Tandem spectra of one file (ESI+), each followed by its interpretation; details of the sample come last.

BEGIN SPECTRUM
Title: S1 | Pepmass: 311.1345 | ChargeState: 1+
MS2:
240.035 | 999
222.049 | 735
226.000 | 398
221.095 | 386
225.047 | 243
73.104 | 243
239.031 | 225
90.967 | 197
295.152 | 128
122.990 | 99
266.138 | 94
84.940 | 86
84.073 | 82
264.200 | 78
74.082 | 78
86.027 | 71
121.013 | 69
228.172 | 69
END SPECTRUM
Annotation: Likely siloxane background ion. A better scan would help confirm this. Estimated probability 0.93. tR 622 s.

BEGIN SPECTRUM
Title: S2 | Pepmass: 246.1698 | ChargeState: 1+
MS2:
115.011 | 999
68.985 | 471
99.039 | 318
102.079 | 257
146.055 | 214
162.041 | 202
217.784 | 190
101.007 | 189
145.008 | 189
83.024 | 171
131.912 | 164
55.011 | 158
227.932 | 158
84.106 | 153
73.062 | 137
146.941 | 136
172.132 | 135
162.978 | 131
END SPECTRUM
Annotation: Ion formula probably C12H24NO4+. Much of the strong signal is not assigned to this ion. tR 620 s.

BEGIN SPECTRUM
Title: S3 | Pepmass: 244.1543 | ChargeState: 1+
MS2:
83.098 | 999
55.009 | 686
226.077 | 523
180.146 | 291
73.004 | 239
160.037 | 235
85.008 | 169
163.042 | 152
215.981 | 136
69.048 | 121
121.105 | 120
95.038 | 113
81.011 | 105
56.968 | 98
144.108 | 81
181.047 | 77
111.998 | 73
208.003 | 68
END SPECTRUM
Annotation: Ion formula probably C12H22NO4+. Much of the strong signal is not assigned to this ion. tR 621 s.

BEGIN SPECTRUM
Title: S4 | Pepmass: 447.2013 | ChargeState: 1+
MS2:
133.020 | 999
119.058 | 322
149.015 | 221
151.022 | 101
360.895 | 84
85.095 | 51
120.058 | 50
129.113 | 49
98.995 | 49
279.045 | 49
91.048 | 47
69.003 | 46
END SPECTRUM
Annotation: Ion formula probably C24H31O8+. A better scan would help confirm this. Much of the strong signal is not assigned to this ion. tR 624 s.

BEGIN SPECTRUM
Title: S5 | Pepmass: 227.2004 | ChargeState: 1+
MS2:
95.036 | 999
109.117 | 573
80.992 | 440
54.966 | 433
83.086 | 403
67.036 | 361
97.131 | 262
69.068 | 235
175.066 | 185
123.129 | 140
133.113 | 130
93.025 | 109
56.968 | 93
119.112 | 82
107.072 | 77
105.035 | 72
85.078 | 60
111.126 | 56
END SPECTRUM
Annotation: Ion formula probably C14H27O2+. Much of the strong signal is not assigned to this ion. tR 624 s.

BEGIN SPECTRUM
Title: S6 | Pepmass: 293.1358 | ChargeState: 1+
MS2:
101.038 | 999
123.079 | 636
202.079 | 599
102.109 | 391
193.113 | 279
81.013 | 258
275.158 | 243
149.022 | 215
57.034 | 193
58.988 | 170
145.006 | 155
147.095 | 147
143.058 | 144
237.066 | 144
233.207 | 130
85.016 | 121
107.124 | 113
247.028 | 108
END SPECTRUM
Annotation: No confident match or formula. tR 620 s.

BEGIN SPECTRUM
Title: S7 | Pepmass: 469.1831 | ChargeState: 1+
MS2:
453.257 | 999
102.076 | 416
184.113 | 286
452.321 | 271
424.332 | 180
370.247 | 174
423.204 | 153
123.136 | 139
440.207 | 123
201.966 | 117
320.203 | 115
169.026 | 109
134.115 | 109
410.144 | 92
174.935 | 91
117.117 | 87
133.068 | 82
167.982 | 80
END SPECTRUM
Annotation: Ion formula C24H30NaO8+; adduct and structure open. Another ion of the same compound would help confirm this. Much of the strong signal is not assigned to this ion. tR 620 s.

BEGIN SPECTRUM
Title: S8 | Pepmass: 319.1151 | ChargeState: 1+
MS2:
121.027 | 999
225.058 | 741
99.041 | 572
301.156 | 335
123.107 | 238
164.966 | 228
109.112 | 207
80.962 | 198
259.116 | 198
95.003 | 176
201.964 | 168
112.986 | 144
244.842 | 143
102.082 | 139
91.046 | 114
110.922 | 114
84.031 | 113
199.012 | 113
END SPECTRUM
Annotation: Ion formula probably C15H20NaO6+. tR 620 s.

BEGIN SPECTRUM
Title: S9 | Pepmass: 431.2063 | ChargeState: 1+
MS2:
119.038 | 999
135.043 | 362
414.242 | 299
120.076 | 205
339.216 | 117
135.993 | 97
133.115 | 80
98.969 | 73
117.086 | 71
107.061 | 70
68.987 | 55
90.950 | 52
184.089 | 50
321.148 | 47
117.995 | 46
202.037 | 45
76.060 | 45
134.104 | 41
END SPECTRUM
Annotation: Ion formula C24H31O7+; adduct and structure open. A better scan would help confirm this. Much of the strong signal is not assigned to this ion. tR 619 s.

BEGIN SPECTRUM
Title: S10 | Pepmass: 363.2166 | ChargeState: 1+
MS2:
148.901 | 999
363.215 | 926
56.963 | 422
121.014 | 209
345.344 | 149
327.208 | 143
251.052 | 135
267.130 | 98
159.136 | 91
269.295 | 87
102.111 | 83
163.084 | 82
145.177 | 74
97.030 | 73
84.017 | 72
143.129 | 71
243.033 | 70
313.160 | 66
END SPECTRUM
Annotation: Ion formula C21H31O5+; adduct and structure open. A better scan would help confirm this. Much of the strong signal is not assigned to this ion. tR 619 s.

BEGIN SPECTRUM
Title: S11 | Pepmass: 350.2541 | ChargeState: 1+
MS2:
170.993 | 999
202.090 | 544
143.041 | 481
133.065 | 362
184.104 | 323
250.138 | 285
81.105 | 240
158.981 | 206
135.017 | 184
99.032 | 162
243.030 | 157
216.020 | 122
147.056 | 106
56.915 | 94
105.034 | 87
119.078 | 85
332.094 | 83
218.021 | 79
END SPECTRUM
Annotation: Not annotated. tR 620 s.

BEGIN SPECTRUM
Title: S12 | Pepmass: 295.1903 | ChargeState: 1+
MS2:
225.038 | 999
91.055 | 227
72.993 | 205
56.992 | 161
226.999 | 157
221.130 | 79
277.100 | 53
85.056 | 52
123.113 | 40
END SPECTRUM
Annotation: Likely siloxane background ion. A better scan would help confirm this. Estimated probability 0.93. tR 621 s.

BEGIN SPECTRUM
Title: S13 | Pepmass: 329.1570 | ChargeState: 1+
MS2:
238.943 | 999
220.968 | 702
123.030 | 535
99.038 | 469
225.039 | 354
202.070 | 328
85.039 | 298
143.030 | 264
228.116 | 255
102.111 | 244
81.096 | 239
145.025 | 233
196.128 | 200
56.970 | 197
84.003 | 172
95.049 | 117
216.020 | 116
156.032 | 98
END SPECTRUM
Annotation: No annotation. tR 622 s.

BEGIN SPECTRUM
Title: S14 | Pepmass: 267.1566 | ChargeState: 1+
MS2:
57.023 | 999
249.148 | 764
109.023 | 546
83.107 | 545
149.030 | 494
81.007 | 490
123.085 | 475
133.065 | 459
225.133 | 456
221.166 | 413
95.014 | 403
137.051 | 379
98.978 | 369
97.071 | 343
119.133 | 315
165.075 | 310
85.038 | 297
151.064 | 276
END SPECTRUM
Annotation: No annotation. tR 622 s.

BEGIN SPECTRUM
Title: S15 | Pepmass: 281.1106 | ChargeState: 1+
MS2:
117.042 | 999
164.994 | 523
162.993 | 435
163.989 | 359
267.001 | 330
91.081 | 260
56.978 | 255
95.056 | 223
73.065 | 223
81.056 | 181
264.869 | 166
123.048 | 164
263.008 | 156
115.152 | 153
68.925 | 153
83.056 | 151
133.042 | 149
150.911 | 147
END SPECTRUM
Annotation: Ion formula probably C17H17N2S+. Another ion of the same compound would help confirm this. tR 621 s.

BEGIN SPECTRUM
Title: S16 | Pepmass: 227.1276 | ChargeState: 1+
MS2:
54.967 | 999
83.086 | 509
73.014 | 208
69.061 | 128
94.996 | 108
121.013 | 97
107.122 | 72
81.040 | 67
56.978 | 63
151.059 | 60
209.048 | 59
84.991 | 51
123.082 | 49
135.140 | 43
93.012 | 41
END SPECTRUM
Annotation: Ion formula C12H19O4+; adduct and structure open. A better scan would help confirm this. Much of the strong signal is not assigned to this ion. tR 620 s.

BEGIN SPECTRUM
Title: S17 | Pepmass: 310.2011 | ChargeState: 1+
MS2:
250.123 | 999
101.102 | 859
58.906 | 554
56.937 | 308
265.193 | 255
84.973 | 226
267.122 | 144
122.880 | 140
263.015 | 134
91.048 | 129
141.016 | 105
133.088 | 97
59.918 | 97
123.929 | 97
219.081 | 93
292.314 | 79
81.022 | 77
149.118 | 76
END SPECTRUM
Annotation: Ion formula probably C17H28NO4+. A better scan would help confirm this. Much of the strong signal is not assigned to this ion. tR 620 s.

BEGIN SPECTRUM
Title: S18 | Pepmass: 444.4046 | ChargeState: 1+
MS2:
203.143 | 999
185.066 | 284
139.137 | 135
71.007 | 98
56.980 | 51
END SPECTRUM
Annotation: Ion formula probably C26H54NO4+. Another ion of the same compound would help confirm this. Estimated probability 0.62. tR 625 s.
Assigned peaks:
  m/z 203.143 C14H19O+

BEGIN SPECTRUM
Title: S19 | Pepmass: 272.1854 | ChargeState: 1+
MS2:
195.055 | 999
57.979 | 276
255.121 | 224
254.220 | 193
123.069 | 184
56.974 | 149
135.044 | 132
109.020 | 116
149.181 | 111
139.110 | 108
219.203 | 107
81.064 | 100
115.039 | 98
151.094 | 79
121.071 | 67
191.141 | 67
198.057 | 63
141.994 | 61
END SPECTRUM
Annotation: Ion formula probably C14H26NO4+. A better scan would help confirm this. Much of the strong signal is not assigned to this ion. tR 624 s.

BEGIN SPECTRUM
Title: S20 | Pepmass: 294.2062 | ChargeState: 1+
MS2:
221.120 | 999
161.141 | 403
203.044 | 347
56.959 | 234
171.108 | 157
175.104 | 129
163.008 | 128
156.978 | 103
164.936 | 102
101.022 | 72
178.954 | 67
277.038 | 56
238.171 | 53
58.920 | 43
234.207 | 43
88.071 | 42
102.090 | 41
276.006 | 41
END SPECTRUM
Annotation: C17H28NO3+; most likely C17H27NO3 as [M+H]+. No structure assigned. Much of the strong signal is not assigned to this ion. tR 619 s.

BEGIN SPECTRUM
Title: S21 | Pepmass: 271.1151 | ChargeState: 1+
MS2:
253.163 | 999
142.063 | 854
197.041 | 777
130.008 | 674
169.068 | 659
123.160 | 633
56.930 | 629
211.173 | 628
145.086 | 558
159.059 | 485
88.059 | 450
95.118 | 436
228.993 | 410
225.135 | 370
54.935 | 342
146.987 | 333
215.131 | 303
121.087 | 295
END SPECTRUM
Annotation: No annotation. tR 621 s.

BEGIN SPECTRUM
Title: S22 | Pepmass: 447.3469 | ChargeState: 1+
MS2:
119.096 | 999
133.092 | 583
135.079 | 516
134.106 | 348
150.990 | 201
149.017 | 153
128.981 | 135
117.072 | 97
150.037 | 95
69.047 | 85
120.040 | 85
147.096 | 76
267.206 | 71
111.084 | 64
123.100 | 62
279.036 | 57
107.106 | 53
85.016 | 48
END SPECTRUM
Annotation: Ion formula probably C28H47O4+. A better scan would help confirm this. Much of the strong signal is not assigned to this ion. tR 620 s.

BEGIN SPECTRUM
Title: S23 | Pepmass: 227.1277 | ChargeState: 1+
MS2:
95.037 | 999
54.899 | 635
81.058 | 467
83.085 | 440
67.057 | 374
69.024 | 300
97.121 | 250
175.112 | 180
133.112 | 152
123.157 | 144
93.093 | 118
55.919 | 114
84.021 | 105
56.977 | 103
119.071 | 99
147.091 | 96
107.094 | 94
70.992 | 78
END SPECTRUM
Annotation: Ion formula probably C12H19O4+. Much of the strong signal is not assigned to this ion. tR 621 s.

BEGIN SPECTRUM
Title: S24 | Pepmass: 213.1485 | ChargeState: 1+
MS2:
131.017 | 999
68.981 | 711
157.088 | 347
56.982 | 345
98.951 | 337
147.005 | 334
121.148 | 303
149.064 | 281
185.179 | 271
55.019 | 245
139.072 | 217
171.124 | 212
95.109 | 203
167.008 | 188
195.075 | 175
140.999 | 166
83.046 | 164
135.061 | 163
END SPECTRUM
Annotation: Ion formula probably C12H21O3+. Much of the strong signal is not assigned to this ion. tR 621 s.

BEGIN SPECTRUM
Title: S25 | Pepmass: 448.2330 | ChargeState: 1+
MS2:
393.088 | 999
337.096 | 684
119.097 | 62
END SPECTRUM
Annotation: Ion formula probably C24H34NO7+. Another ion of the same compound would help confirm this. Much of the strong signal is not assigned to this ion. tR 620 s.

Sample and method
Species: Homo sapiens
Acquired on: Orbitrap Eclipse
Sample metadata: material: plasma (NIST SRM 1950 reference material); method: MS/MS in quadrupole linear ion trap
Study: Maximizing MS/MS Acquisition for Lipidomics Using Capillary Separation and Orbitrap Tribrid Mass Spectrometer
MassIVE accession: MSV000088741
